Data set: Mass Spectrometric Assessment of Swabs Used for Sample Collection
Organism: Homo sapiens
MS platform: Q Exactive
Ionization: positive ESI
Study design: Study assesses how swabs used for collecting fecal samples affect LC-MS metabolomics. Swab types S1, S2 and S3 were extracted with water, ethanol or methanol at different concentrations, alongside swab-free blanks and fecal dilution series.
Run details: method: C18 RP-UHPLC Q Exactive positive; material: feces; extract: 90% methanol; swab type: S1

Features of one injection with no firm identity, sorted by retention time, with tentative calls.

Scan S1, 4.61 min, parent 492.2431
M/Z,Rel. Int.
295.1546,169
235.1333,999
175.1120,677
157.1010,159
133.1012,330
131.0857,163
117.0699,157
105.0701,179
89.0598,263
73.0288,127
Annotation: Main product ions: 295.1546 C16H23O5+, 235.1333 C14H19O3+, 175.1120 C12H15O+, 131.0857 C10H11+, 105.0701 C8H9+, 89.0598 C4H9O2+. C22H38NO11+; most likely C22H34O11 as [M+NH4]+. No structure assigned.

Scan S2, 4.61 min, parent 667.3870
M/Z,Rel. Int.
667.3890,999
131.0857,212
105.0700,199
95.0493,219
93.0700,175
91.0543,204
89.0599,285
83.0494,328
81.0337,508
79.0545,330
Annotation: Tentatively CCCCCC(=O)OCCOCCOCCOCCOCCOCCOCCOCCOCCOCCOCCOCCO (C30H60O14, [M+Na]+). This ion alone may not settle the call.

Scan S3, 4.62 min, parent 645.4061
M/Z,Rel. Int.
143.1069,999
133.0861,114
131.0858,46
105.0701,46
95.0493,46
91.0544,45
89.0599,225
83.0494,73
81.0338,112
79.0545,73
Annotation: Assigned ions: 143.1069 C8H15O2+, 89.0599 C4H9O2+, 81.0338 C5H5O+. Tentative composition C30H61O14+.
Possible structures for C30H60O14 [M+H]+ (probability): 43% CCCCCC(=O)OCCOCCOCCOCCOCCOCCOCCOCCOCCOCCOCCOCCO; 57% other

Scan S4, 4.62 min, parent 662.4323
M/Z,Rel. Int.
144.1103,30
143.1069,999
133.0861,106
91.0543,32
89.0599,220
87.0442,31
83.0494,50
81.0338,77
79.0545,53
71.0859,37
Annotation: Likely CCCCCC(=O)OCCOCCOCCOCCOCCOCCOCCOCCOCCOCCOCCOCCO (C30H60O14, [M+NH4]+). Likely class: Fatty Acyls.
Possible structures for C30H60O14 [M+NH4]+ (probability): 72% CCCCCC(=O)OCCOCCOCCOCCOCCOCCOCCOCCOCCOCCOCCOCCO; 28% other

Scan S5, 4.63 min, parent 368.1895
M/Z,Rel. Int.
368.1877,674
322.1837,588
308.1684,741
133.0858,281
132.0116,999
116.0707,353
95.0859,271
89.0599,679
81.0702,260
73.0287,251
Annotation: Precursor loses CH2O2 to 322.1837, C2H4O2 to 308.1684. C19H30NO4S+; most likely C19H29NO4S as [M+H]+. No structure assigned.

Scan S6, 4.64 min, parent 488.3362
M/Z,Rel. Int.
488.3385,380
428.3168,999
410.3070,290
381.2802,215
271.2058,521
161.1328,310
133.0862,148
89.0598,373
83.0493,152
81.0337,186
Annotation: Precursor loses C2H4O2 to 428.3168. Fragment formulas: 428.3168 C27H42NO3+, 410.3070 C27H40NO2+, 271.2058 C19H27O+, 161.1328 C12H17+. C29H46NO5+; most likely C29H45NO5 as [M+H]+. No structure assigned. Likely class: Steroids and steroid derivatives.

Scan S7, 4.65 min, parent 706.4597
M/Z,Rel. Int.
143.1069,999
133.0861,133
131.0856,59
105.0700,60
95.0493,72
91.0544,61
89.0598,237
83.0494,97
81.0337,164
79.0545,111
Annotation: C32H68NO15+; most likely C32H64O15 as [M+NH4]+. No structure assigned.
Possible structures for C32H64O15 [M+NH4]+ (probability): 12% CCCCCC(=O)OCCOCCOCCOCCOCCOCCOCCOCCOCCOCCOCCOCCOCCO (in silico); 88% other

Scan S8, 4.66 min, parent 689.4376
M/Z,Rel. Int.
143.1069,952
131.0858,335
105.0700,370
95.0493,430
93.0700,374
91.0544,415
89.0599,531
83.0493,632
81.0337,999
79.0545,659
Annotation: Fragments with one fitting formula: 143.1069 C8H15O2+, 81.0337 C5H5O+, 79.0545 C6H7+. Ranked ion formulas (unconfirmed): C36H66O10P+ 0.48; C38H61N2O9+ 0.14.

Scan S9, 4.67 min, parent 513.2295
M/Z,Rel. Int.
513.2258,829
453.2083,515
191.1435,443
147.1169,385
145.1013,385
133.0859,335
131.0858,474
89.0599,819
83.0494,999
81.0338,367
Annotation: Precursor loses C2H4O2 to 453.2083. Fragments with one fitting formula: 131.0858 C10H11+, 89.0599 C4H9O2+, 83.0494 C5H7O+. Commonly read as 89.0599 (polyethylene glycol unit), though other structures fit. Ranked ion formulas (unconfirmed): C23H38NaO11+ 0.30.

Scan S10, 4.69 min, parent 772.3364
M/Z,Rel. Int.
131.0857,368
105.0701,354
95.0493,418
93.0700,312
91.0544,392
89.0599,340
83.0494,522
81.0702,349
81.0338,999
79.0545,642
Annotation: Fragments with one fitting formula: 83.0494 C5H7O+, 81.0338 C5H5O+, 79.0545 C6H7+.

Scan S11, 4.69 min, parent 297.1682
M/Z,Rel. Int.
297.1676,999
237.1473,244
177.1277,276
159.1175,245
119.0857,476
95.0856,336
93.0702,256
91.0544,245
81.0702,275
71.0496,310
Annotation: Precursor loses C2H4O2 to 237.1473. Fragments with one fitting formula: 119.0857 C9H11+, 95.0856 C7H11+, 71.0496 C4H7O+.

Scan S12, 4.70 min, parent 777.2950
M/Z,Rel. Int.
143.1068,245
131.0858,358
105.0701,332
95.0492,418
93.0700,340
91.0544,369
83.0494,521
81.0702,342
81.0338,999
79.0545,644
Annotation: Fragments with one fitting formula: 83.0494 C5H7O+, 81.0338 C5H5O+, 79.0545 C6H7+.

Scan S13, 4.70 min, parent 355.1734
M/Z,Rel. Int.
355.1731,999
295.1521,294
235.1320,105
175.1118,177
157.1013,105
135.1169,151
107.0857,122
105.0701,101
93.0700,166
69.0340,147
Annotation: Precursor loses C2H4O2 to 295.1521. Main product ions: 295.1521 C14H24NaO5+, 175.1118 C12H15O+, 135.1169 C10H15+, 93.0700 C7H9+. Tentative composition C16H28NaO7+.

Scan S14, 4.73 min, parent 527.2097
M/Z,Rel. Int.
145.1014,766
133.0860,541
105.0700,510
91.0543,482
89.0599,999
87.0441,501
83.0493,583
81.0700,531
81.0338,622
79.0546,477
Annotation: Fragments with one fitting formula: 145.1014 C11H13+, 89.0599 C4H9O2+, 81.0338 C5H5O+. Commonly read as 89.0599 (polyethylene glycol unit), though other structures fit. Ranked ion formulas (unconfirmed): C25H35O12+ 0.31; C29H35O7S+ 0.21; C23H36NaO12+ 0.09.

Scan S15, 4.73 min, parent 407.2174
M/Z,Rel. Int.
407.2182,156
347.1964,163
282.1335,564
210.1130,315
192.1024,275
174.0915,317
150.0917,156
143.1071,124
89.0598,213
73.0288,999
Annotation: Precursor loses C2H4O2 to 347.1964. Main product ions: 347.1964 C19H27N2O4+, 282.1335 C14H20NO5+, 210.1130 C11H16NO3+, 192.1024 C11H14NO2+, 174.0915 C11H12NO+, 73.0288 C3H5O2+. Tentative composition C21H31N2O6+.

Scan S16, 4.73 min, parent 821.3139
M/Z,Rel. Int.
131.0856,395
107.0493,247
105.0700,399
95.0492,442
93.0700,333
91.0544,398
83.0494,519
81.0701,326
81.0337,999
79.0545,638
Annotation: Fragments with one fitting formula: 83.0494 C5H7O+, 81.0337 C5H5O+, 79.0545 C6H7+.

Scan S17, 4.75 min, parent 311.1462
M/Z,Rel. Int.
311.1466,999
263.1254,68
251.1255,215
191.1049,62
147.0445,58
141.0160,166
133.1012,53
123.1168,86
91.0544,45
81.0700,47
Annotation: Precursor loses C2H4O2 to 251.1255. Tentative composition C14H24NaO6+.

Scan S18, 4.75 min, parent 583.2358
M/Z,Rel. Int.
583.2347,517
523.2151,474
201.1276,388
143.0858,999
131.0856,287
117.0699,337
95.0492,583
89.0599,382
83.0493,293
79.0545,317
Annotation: Precursor loses C2H4O2 to 523.2151. Fragments: 523.2151 C24H36NaO11+, 201.1276 C14H17O+, 143.0858 C11H11+, 117.0699 C9H9+, 95.0492 C6H7O+, 89.0599 C4H9O2+. Tentative composition C26H40NaO13+.

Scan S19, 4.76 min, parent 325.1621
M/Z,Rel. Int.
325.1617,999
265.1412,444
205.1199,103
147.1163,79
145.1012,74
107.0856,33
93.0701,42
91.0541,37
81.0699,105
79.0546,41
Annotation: Precursor loses C2H4O2 to 265.1412. Main product ions: 265.1412 C13H22NaO4+, 205.1199 C11H18NaO2+, 147.1163 C11H15+, 81.0699 C6H9+. Tentative composition C15H26NaO6+.

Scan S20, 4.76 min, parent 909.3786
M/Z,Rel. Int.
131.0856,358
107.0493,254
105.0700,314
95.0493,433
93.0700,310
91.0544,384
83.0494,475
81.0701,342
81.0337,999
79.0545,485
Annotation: Fragments with one fitting formula: 83.0494 C5H7O+, 81.0337 C5H5O+, 79.0545 C6H7+.

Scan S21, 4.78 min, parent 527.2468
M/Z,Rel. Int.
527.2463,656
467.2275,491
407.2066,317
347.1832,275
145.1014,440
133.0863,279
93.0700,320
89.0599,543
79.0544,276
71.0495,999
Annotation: Precursor loses C2H4O2 to 467.2275, C6H12O6 to 347.1832. Fragments with one fitting formula: 145.1014 C11H13+, 89.0599 C4H9O2+, 71.0495 C4H7O+. Commonly read as 89.0599 (polyethylene glycol unit), though other structures fit. Ranked ion formulas (unconfirmed): C26H39O11+ 0.25.

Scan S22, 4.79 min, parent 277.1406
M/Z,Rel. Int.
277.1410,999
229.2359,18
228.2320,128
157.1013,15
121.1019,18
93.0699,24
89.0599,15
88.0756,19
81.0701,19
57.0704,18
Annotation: Tentative composition C14H22NaO4+. This scan alone may not settle the call.

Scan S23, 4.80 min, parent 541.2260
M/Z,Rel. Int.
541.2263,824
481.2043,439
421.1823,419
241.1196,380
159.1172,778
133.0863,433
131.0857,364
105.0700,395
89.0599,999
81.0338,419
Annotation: Precursor loses C2H4O2 to 481.2043. Tentative composition C24H38NaO12+.

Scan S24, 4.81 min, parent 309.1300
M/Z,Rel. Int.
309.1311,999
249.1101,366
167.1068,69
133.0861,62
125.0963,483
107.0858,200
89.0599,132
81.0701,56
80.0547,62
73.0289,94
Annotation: Precursor loses C2H4O2 to 249.1101. Tentative composition C14H22NaO6+.
Possible structures for C14H22O6 [M+Na]+ (probability): 23% CC(=O)OCC=CC(C)(COC(C)=O)C(C)OC(C)=O; 77% other

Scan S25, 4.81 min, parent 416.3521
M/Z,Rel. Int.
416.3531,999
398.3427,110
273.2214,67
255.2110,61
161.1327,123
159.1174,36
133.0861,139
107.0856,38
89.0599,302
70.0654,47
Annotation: Precursor loses H2O to 398.3427. Assigned ions: 398.3427 C27H44NO+, 273.2214 C19H29O+, 255.2110 C19H27+, 161.1327 C12H17+. Likely Tomatidine, CC1CCC2(NC1)OC1CC3C4CCC5CC(O)CCC5(C)C4CCC3(C)C1C2C or a close isomer (C27H45NO2, [M+H]+).
Possible structures for C27H45NO2 [M+H]+ (probability): 21% Tomatidine, CC1CCC2(NC1)OC1CC3C4CCC5CC(O)CCC5(C)C4CCC3(C)C1C2C; 4% C=C(CN)CCC1OC2CC3C4CCC5CC(O)CCC5(C)C4CCC3(C)C2C1C; 75% other

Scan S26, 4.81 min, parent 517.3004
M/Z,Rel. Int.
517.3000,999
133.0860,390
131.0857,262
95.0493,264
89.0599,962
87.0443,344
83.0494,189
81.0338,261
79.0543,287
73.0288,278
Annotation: Ranked ion formulas (unconfirmed): C26H45O10+ 0.79. Under C26H45O10+: fragment formulas: 89.0599 C4H9O2+, 87.0443 C4H7O2+, 79.0543 C6H7+, 73.0288 C3H5O2+.

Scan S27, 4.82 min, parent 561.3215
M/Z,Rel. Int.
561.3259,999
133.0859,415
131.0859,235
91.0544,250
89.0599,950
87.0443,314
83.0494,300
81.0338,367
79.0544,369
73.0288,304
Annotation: Tentative composition C26H50NaO11+. This ion alone may not settle the call.

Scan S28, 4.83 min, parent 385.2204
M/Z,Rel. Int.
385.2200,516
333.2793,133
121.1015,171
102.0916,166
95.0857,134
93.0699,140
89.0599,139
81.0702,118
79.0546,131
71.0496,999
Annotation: Fragments with one fitting formula: 121.1015 C9H13+, 102.0916 C5H12NO+, 71.0496 C4H7O+.

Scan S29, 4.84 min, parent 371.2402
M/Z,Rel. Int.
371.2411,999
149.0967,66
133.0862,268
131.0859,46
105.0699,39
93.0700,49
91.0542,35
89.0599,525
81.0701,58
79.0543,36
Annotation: Fragments with one fitting formula: 149.0967 C10H13O+, 89.0599 C4H9O2+, 81.0701 C6H9+. Commonly read as 89.0599 (polyethylene glycol unit), though other structures fit. Ranked ion formulas (unconfirmed): C18H36NaO6+ 0.11.

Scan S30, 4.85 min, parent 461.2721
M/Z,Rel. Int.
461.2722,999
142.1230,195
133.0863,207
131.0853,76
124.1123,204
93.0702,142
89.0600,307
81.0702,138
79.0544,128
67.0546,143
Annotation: C21H42NaO9+; most likely C21H42O9 as [M+Na]+. No structure assigned. This ion alone may not settle the call.
